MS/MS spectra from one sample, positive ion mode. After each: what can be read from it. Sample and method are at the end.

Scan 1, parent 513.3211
81.070; 8 [C6H9+] / 90.977; 33 / 95.086; 11 [C7H11+] / 100.985; 6 / 107.086; 9 [C8H11+] / 118.096; 5 / 156.919; 5 / 161.132; 9 [C12H17+] / 161.968; 6 / 169.084; 6 / 197.081; 100 [C10H13O4+] / 296.709; 7
ID: Ion C31H45O6+, likely [M+H]+ of C31H44O6; structure open. This scan alone may not settle the call. Observed at 8.0 min.

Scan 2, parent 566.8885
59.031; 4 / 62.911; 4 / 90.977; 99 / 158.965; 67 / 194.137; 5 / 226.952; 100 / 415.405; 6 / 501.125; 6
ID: Reads as inorganic or metal-containing ion. Observed at 8.0 min.

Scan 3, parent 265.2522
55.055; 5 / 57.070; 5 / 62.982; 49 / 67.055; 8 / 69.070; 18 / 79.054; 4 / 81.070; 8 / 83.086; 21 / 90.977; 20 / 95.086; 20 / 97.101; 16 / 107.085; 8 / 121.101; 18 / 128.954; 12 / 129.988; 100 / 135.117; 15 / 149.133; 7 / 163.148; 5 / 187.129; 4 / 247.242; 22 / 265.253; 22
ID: Best ion formula, uncertain: C18H33O+. Much of the strong signal is not assigned to this ion. Observed at 7.9 min.

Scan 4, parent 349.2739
90.977; 25 / 95.086; 5 [C7H11+] / 109.066; 4 [C7H9O+] / 111.145; 5 / 123.081; 17 [C8H11O+] / 169.212; 4 / 179.143; 99 [C12H19O+] / 349.275; 100 [precursor]
ID: [M+H]+ of C22H36O3; a weak lead is 12,15-Epoxy-13,14-dimethyleicosa-10,12,14-trienoic acid, CCCCCc1oc(C=CCCCCCCCCC(=O)O)c(C)c1C or something close to it. Observed at 7.9 min.
Candidates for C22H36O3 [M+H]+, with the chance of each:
  12,15-Epoxy-13,14-dimethyleicosa-10,12,14-trienoic acid, CCCCCc1oc(C=CCCCCCCCCC(=O)O)c(C)c1C (30%)
  10-(4-octylfuran-3-yl)dec-8-enoic acid, CCCCCCCCc1cocc1CC=CCCCCCCC(=O)O (4%)
  not listed (66%)

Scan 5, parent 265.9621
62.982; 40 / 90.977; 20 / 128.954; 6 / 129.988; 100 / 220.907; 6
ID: Reads as inorganic or metal-containing ion. Observed at 8.3 min.

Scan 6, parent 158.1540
57.070; 9 [C4H9+] / 64.978; 3 / 76.933; 2 / 90.977; 38 / 102.091; 40 [C5H12NO+] / 112.112; 3 [C7H14N+] / 116.107; 2 [C6H14NO+] / 117.959; 6 / 128.951; 2 / 135.970; 2 / 158.154; 100 [precursor]
ID: Ion C9H20NO+, likely [M+H]+ of C9H19NO; structure open. Observed at 8.1 min.

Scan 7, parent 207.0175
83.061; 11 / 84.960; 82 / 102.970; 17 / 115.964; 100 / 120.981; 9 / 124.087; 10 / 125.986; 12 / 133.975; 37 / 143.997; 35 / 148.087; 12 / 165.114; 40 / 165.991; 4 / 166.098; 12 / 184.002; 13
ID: Reads as inorganic or metal-containing ion. This scan alone may not settle the call. Observed at 8.0 min.

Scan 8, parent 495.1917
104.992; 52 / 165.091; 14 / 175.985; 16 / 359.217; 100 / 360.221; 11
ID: Unknown. Observed at 8.1 min.

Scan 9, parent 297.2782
55.055; 34 [C4H7+] / 57.070; 71 [C4H9+] / 67.055; 38 [C5H7+] / 69.070; 100 [C5H9+] / 71.086; 51 [C5H11+] / 81.070; 80 [C6H9+] / 83.086; 92 [C6H11+] / 85.101; 30 [C6H13+] / 93.070; 43 [C7H9+] / 95.086; 91 [C7H11+] / 97.065; 36 [C6H9O+] / 97.101; 90 [C7H13+] / 107.086; 46 [C8H11+] / 109.101; 52 [C8H13+] / 111.081; 27 [C7H11O+] / 111.117; 41 [C8H15+] / 121.101; 82 [C9H13+] / 135.117; 91 [C10H15+] / 149.133; 66 [C11H17+] / 163.148; 38 [C12H19+] / 247.242; 89 [C18H31+] / 265.253; 53 [C18H33O+]
ID: A weak lead: FA 18:1 methyl ester, C19H36O2, [M+H]+. Observed at 7.9 min.

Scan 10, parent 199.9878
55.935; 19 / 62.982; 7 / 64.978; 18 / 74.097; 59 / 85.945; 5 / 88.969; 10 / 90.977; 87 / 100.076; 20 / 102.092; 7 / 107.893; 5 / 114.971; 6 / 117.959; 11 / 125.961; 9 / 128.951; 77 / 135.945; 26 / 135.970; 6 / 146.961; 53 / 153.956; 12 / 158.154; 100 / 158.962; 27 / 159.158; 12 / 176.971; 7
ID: Reads as inorganic or metal-containing ion. Observed at 8.1 min.

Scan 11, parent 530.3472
81.070; 24 [C6H9+] / 90.977; 16 / 95.085; 13 [C7H11+] / 107.085; 8 [C8H11+] / 121.101; 8 [C9H13+] / 137.002; 6 / 197.081; 100 [C10H13O4+] / 226.951; 8
ID: Best ion formula, uncertain: C31H48NO6+. Observed at 8.0 min.

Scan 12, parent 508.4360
69.070; 15 [C5H9+] / 83.086; 13 [C6H11+] / 90.977; 20 / 97.101; 5 [C7H13+] / 104.993; 5 / 149.096; 13 [C10H13O+] / 165.091; 100 [C10H13O2+] / 166.095; 5 / 191.107; 4 [C12H15O2+] / 203.106; 7 [C13H15O2+] / 205.123; 16 [C13H17O2+] / 427.358; 59 [C29H47O2+] / 428.360; 13
ID: Ion C31H58NO4+, likely [M+NH4]+ of C31H54O4; structure open. This scan alone may not settle the call. Observed at 8.0 min.

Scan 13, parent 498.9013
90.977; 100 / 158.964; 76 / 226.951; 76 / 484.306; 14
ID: Probably not a sample metabolite as such: salt cluster ion, C7H3O10F6Na6+. Observed at 8.0 min.

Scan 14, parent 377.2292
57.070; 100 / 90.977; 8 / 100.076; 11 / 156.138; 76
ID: Fragments with one fitting formula: 156.138 C9H18NO+, 100.076 C5H10NO+, 57.070 C4H9+. Candidate ion formulas, none certain: C17H33N2O7+, score 0.10. Observed at 8.1 min.

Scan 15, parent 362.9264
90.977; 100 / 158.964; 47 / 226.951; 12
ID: Probably not a sample metabolite as such: salt cluster ion, C5H5O10Na6+. Observed at 8.1 min.

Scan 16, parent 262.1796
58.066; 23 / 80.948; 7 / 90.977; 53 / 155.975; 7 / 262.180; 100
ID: Best ion formula, uncertain: C16H24NO2+. This scan alone may not settle the call. Observed at 8.1 min.

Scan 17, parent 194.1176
58.066; 16 [C3H8N+] / 107.049; 2 [C7H7O+] / 135.044; 57 [C8H7O2+] / 194.118; 100 [precursor]
ID: Tentatively (4-carboxyphenyl)methyl-trimethylazanium, C[N+](C)(C)Cc1ccc(C(=O)O)cc1 (C11H16NO2, [M]+). Observed at 8.1 min.
Candidates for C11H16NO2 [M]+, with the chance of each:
  (4-carboxyphenyl)methyl-trimethylazanium, C[N+](C)(C)Cc1ccc(C(=O)O)cc1 (58%)
  (3-carboxyphenyl)methyl-trimethylazanium, C[N+](C)(C)Cc1cccc(C(=O)O)c1 (6%)
  not listed (36%)

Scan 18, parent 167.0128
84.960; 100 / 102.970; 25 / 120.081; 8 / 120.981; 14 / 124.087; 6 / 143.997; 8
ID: Reads as inorganic or metal-containing ion. Observed at 8.0 min.

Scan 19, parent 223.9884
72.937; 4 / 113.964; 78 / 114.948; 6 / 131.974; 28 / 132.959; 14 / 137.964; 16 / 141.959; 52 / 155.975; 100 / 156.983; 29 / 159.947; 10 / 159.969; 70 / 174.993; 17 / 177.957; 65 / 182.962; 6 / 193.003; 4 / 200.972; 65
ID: Reads as inorganic or metal-containing ion. Observed at 8.0 min.

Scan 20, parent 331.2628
67.055; 33 [C5H7+] / 69.070; 25 [C5H9+] / 81.070; 63 [C6H9+] / 83.086; 28 [C6H11+] / 93.070; 28 [C7H9+] / 95.086; 49 [C7H11+] / 107.086; 22 [C8H11+] / 109.102; 27 [C8H13+] / 121.101; 56 [C9H13+] / 123.117; 19 [C9H15+] / 133.101; 58 [C10H13+] / 135.117; 31 [C10H15+] / 147.117; 52 [C11H15+] / 149.133; 23 [C11H17+] / 161.133; 33 [C12H17+] / 163.148; 26 [C12H19+] / 175.148; 23 [C13H19+] / 189.128; 20 [C13H17O+] / 193.122; 26 [C12H17O2+] / 207.138; 41 [C13H19O2+] / 235.169; 23 [C15H23O2+] / 331.262; 100 [precursor]
ID: A weak lead: FA 22:4;O, C22H36O3, [M+H-H2O]+. Observed at 8.1 min.

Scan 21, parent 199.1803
55.935; 6 / 62.982; 7 / 74.097; 42 [C4H12N+] / 88.969; 6 / 90.977; 35 / 100.076; 15 [C5H10NO+] / 102.091; 5 [C5H12NO+] / 117.960; 11 / 125.962; 6 / 128.951; 35 / 135.945; 14 / 146.961; 31 / 153.956; 6 / 158.154; 100 [C9H20NO+] / 158.962; 15 / 199.181; 14 [precursor]
ID: Best ion formula, uncertain: C11H23N2O+. Observed at 8.0 min.

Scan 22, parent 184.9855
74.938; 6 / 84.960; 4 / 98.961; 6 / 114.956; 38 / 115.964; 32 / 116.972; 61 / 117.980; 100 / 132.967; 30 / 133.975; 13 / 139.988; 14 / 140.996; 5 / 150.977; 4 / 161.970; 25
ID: Reads as inorganic or metal-containing ion. Observed at 8.0 min.
